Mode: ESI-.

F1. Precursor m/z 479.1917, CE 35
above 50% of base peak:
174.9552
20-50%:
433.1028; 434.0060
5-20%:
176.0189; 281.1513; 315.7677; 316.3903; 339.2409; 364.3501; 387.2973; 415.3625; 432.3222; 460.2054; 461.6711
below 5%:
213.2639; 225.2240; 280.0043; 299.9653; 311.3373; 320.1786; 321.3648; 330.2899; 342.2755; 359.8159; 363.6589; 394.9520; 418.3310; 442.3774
Ion formula probably C24H31O10-. A better scan would help confirm this. Much of the strong signal is not assigned to this ion. RT = 4561 s

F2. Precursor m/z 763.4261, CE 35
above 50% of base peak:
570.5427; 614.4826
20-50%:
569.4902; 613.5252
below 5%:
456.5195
Ion formula probably C41H63O13-. Much of the strong signal is not assigned to this ion. RT = 4519 s

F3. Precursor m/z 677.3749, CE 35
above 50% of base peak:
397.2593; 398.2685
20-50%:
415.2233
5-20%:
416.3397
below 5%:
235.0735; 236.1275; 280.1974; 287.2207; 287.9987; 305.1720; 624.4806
Ranked ion formulas (unconfirmed): C27H58N4O13P- (score 0.41, explains 87%). RT = 4546 s

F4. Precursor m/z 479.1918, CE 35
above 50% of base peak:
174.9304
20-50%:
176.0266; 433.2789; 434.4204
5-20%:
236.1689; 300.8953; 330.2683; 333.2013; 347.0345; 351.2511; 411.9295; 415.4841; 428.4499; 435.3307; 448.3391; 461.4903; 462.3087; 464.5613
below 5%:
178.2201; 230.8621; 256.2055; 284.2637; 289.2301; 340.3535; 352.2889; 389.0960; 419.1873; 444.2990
Ion formula probably C24H31O10-. A better scan would help confirm this. Much of the strong signal is not assigned to this ion. RT = 4557 s

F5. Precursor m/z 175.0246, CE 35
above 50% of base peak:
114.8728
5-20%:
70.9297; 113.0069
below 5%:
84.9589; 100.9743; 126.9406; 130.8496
Ion formula probably C6H7O6-. A better scan would help confirm this. Much of the strong signal is not assigned to this ion. The spectrum may be mixed. RT = 4499 s

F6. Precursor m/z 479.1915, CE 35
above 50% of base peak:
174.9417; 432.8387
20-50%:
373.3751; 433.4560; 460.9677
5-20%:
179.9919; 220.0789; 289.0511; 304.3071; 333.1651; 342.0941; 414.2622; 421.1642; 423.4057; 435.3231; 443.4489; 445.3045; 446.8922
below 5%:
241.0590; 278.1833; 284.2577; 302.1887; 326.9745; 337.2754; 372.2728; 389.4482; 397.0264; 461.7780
Ion formula probably C24H31O10-. Much of the strong signal is not assigned to this ion. RT = 4539 s

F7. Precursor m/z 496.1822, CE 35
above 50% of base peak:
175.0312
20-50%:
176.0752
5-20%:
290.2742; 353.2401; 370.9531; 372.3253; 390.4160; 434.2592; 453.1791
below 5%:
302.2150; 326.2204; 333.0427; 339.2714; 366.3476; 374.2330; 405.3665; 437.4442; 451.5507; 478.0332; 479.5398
Ranked ion formulas (unconfirmed): C24H34NO6S2- (score 0.10, explains 42%). RT = 4551 s

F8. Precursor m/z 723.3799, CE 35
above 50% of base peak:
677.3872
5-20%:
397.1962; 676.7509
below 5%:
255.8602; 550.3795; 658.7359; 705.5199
Ranked ion formulas (unconfirmed): C47H51N2O5- (score 0.43, explains 46%). RT = 4534 s

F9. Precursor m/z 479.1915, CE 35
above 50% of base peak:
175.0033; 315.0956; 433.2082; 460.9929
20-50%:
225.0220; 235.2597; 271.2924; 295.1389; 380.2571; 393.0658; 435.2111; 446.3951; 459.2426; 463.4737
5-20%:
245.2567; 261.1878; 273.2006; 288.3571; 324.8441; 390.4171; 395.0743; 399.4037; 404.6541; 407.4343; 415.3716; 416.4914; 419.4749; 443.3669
Ion formula probably C24H31O10-. A better scan would help confirm this. Much of the strong signal is not assigned to this ion. RT = 4500 s

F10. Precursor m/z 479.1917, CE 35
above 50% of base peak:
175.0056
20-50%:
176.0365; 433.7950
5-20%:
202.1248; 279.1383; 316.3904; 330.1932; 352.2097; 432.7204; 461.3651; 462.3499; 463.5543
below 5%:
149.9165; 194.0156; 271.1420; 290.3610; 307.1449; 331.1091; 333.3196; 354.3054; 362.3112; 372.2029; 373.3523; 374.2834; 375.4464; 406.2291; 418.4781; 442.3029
Ion formula probably C24H31O10-. A better scan would help confirm this. Much of the strong signal is not assigned to this ion. RT = 4559 s

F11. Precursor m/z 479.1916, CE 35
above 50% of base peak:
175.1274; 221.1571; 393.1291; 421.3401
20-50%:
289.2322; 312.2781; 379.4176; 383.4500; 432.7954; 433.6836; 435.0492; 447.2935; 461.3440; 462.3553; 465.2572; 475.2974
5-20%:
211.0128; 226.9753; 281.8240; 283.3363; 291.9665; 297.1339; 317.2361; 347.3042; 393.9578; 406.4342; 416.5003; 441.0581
Ion formula probably C24H31O10-. Much of the strong signal is not assigned to this ion. RT = 4502 s

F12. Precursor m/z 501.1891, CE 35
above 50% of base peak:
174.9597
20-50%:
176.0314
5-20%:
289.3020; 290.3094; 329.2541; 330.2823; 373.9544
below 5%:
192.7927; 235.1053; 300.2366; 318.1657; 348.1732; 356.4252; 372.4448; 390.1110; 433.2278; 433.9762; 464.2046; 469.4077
Ranked ion formulas (unconfirmed): C23H29ClF3N4O3- (score 0.14, explains 45%). RT = 4498 s

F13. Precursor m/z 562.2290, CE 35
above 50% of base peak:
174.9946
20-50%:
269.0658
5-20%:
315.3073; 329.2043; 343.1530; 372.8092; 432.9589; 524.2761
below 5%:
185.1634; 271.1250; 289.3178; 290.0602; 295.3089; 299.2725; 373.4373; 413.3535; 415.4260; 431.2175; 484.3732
Ranked ion formulas (unconfirmed): C20H42N3O11P2- (score 0.47, explains 56%). RT = 4562 s

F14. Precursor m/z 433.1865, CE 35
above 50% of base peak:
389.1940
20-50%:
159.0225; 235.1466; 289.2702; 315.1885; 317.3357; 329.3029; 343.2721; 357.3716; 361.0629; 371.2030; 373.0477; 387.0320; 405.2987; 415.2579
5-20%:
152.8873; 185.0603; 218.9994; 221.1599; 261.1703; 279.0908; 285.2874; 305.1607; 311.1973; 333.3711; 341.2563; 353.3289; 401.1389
Ion formula probably C23H29O8-. Much of the strong signal is not assigned to this ion. RT = 4554 s

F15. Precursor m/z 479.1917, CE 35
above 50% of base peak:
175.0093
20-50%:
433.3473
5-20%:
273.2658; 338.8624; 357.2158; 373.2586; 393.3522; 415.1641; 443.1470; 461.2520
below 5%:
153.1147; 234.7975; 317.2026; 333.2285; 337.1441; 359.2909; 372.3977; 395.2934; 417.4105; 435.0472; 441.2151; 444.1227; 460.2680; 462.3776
Ion formula probably C24H31O10-. A better scan would help confirm this. RT = 4542 s

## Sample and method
Listed for the study as a whole: Petroselinum crispum, blank sample
Instrument: LTQ-FT (Thermo Fisher Scientific)
Sample: organism: Petroselinum crispum; treatment: cultivation shelf grown; tissue: root
Study: LC-MS analysis of parsley
